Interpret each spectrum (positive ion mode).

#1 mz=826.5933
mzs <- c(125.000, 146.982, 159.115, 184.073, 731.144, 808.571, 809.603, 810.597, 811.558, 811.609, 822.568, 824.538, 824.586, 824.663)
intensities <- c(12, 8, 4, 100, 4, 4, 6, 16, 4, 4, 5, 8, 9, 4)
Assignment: C46H85NO9P+; most likely C46H84NO9P as [M+H]+. No structure assigned. (p = 0.75). Observed at 9.5 min.
Fragment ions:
  125.000 C2H6O4P+

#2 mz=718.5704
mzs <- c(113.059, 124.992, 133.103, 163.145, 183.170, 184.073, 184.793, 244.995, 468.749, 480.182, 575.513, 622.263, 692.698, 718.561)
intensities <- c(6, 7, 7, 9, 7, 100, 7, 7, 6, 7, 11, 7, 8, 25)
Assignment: A weak lead: PC O-32:1, C40H80NO7P, [M+H]+. This scan alone may not settle the call. (p = 0.68). Observed at 9.9 min.
Fragment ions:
  113.059 C6H9O2+

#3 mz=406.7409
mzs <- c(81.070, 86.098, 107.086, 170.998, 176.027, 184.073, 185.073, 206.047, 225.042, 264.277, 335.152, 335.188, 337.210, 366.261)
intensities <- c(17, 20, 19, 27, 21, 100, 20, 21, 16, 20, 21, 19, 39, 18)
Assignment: Unknown. Observed at 10.2 min.

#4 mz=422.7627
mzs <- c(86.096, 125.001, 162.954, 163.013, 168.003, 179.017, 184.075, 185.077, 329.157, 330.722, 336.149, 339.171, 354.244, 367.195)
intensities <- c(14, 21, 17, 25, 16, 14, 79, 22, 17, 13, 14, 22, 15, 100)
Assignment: No annotation. Observed at 10.7 min.

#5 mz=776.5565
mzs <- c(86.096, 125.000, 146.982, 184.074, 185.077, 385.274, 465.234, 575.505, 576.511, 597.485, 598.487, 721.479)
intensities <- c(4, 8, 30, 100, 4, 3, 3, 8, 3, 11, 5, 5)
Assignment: Ion formula probably C45H79NO7P+. (p = 0.63). Observed at 12.0 min.
Fragment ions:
  575.505 C37H67O4+
  125.000 C2H6O4P+

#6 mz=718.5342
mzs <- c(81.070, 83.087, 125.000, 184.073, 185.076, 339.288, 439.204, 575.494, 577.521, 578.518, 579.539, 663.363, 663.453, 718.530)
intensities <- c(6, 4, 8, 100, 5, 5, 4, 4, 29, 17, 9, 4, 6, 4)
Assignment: Composition C39H77NO8P+; not identified further. This scan alone may not settle the call. (p = 0.98). Observed at 12.0 min.
Fragment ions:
  718.530 C39H77NO8P+ (precursor)
  577.521 C37H69O4+
  339.288 C21H39O3+
  125.000 C2H6O4P+
  81.070 C6H9+

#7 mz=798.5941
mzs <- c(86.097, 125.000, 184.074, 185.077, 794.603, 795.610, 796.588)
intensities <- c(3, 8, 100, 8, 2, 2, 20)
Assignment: Ion formula probably C45H83NO8P+. Observed at 12.7 min.

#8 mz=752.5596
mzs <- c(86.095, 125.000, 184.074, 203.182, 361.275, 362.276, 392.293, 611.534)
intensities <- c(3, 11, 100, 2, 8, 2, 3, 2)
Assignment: Ion formula probably C43H79NO7P+. This scan alone may not settle the call. (p = 0.84). Observed at 13.3 min.
Fragment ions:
  361.275 C23H37O3+
  125.000 C2H6O4P+

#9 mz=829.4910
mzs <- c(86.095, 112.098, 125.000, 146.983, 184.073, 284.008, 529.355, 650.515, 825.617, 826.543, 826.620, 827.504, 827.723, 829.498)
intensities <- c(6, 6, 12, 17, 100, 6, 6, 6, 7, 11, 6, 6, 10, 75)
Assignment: Not annotated. Observed at 13.5 min.

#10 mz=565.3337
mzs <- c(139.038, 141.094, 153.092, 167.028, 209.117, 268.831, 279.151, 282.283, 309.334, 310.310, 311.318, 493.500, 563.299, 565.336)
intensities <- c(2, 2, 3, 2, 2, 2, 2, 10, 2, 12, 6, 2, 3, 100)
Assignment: Unknown. Observed at 14.3 min.

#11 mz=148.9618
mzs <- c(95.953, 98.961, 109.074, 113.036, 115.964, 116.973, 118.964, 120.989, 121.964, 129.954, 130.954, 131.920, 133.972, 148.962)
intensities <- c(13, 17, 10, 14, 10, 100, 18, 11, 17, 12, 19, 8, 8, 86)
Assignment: Likely inorganic or metal-containing ion. (p = 0.65). Observed at 14.8 min.

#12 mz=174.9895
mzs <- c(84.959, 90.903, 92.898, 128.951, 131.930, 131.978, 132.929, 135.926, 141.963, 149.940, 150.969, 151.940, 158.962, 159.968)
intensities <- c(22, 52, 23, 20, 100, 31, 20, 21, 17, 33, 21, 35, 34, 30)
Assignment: Likely inorganic or metal-containing ion. (p = 0.65). Observed at 15.0 min.

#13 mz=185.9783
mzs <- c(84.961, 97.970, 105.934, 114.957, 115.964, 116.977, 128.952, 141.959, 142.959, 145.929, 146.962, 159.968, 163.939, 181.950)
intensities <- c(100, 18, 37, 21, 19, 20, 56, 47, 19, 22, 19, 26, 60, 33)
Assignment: Likely inorganic or metal-containing ion. (p = 0.65). Observed at 15.0 min.

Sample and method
Acquired on: maXis 4G
Run type: blank
Project: Nobel twin study blood plasma
Keywords: blood, serum, twins, NAFLD, Cirrhosis
